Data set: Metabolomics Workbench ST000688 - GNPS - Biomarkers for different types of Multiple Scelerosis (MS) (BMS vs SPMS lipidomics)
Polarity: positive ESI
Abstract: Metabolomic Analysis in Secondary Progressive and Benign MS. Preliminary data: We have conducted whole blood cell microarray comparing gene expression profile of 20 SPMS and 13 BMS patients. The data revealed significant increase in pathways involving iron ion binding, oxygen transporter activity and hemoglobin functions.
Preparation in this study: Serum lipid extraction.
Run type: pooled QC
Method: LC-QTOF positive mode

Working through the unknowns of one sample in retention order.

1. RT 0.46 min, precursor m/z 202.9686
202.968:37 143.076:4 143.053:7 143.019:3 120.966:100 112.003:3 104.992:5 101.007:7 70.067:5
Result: Probably not a sample metabolite as such: salt cluster ion, C4H6O4Na2K+.

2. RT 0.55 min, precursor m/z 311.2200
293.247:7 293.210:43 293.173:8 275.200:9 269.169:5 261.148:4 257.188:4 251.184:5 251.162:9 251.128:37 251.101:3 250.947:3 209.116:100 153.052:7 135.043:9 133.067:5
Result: Best ion formula, uncertain: C16H32NaO4+.
Annotated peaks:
293.210 C16H30NaO3+ loss of H2O
251.162 C13H24NaO3+ loss of C3H8O
209.116 C10H18NaO3+
153.052 C6H10NaO3+

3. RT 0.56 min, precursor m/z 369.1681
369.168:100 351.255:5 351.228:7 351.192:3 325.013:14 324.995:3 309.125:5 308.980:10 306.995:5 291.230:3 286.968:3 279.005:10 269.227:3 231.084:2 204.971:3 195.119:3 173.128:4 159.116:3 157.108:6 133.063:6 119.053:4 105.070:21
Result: Low-mass fragments fit 159.116 C12H15+, 105.070 C8H9+. Formula: undetermined. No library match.

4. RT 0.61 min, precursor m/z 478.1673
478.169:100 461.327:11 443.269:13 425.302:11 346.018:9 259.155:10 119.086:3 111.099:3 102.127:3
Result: Low-mass fragments fit 119.086 C9H11+, 102.127 C6H16N+. Formula: undetermined. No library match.

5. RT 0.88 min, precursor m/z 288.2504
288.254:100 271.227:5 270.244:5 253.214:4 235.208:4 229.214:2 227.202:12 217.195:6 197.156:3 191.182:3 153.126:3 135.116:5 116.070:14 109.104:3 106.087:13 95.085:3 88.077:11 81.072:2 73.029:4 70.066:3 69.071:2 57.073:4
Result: Low-mass fragments fit 88.077 C4H10NO+, 73.029 C3H5O2+. Formula: undetermined. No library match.

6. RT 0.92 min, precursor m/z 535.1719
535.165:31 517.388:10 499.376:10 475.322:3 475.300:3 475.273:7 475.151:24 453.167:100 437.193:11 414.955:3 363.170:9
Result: Mass differences fit C2H4O2 to 475.151, H3PO4 to 437.193. Formula: undetermined. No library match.

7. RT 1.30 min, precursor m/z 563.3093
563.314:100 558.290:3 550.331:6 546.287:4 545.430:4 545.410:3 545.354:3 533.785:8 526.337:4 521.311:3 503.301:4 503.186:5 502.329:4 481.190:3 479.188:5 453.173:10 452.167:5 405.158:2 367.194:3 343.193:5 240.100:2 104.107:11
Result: Low-mass fragments fit 104.107 C5H14NO+. Formula: undetermined. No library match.

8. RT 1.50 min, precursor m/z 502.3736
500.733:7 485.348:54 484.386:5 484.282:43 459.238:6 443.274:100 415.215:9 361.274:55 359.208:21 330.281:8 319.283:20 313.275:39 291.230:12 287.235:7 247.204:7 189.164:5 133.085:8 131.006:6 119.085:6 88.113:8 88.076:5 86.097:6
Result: Best ion formula, uncertain: C27H52NO7+.

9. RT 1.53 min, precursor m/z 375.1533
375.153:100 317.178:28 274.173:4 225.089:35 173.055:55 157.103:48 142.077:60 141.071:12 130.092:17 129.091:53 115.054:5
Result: Low-mass fragments fit 141.071 C11H9+, 115.054 C9H7+. Formula: undetermined. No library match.

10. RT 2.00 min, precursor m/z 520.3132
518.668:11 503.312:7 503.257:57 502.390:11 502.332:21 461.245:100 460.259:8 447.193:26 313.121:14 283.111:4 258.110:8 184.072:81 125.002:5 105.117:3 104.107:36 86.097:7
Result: Low-mass fragments fit 104.107 C5H14NO+, 86.097 C5H12N+. Formula: undetermined. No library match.

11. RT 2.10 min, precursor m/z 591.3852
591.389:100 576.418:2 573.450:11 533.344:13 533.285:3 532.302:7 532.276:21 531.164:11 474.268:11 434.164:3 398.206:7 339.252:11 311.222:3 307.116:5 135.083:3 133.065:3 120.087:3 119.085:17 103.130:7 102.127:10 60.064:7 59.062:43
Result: Low-mass fragments fit 119.085 C9H11+, 102.127 C6H16N+. Formula: undetermined. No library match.

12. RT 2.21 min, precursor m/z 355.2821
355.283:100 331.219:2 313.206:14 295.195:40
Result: The ion is C19H40NaO4+. Another ion of the same compound would help confirm this.

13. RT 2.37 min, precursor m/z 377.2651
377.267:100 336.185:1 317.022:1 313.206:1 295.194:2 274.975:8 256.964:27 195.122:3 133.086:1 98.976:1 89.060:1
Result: Best ion formula, uncertain: C21H38NaO4+. Another ion of the same compound would help confirm this.

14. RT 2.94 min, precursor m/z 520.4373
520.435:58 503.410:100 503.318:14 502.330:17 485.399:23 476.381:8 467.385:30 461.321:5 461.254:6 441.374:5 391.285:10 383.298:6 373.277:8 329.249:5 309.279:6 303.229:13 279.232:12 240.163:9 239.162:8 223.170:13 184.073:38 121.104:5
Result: Mass differences fit NH3 to 503.410, H2O + NH3 to 485.399. Formula: undetermined. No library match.

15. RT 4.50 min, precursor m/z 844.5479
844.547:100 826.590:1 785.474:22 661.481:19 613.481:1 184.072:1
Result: Probably PC 38:6;O, C46H80NO9P, as [M+Na]+.
Annotated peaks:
844.547 precursor
785.474 C43H71NaO9P+ loss of C3H9N

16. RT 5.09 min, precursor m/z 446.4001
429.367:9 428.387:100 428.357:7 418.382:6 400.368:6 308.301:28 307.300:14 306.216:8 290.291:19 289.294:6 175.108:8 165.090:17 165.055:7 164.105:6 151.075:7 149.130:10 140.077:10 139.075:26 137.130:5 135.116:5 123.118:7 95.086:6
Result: Mass differences fit H2O to 428.387. Tentative formulas, best first: C29H52NO2+ 0.94. The first would be C29H51NO2 as [M+H]+. Assuming C29H52NO2+: peaks explained: 428.387 C29H50NO+, 307.300 C21H39O+, 165.090 C10H13O2+, 151.075 C9H11O2+, 139.075 C8H11O2+, 135.116 C10H15+, 95.086 C7H11+. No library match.

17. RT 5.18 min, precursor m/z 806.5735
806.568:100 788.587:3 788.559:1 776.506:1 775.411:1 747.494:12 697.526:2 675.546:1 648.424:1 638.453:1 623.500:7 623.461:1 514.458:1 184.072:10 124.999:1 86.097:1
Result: Probably PC 36:3, C44H82NO8P, as [M+Na]+.
Annotated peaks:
806.568 precursor
788.559 C44H80NNaO7P+ loss of H2O
747.494 C41H73NaO8P+ loss of C3H9N
697.526 C42H75NaO4P+
86.097 C5H12N+

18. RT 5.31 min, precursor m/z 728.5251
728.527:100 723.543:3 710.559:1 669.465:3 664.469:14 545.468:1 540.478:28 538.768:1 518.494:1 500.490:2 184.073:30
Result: Probably PC 32:3, C40H74NO8P, as [M+H]+. Another ion of the same compound would help confirm this.
Annotated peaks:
728.527 precursor
664.469 C38H67NO6P+ loss of C2H8O2
540.478 C36H62NO2+
184.073 C5H15NO4P+

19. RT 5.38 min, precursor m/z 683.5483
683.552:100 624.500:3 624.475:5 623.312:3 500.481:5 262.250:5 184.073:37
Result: Ion C39H76N2O5P+, likely [M+H-H2O]+ of C39H77N2O6P; structure open.
Annotated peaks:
683.552 precursor
624.475 C36H67NO5P+ loss of C3H9N
500.481 C34H62NO+
184.073 C5H15NO4P+

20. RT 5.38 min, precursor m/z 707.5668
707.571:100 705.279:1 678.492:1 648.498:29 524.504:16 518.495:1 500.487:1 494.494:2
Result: Tentative formulas, best first: C38H80N2O7P+ 0.08. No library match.

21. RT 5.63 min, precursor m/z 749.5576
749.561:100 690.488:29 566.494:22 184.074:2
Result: The ion is C41H79N2NaO6P+.

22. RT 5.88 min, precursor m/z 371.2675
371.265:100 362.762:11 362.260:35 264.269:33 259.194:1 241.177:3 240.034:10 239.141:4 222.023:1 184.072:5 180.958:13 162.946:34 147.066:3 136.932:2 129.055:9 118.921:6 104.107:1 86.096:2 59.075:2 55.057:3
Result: Low-mass fragments fit 129.055 C6H9O3+, 86.096 C5H12N+. Formula: undetermined. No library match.
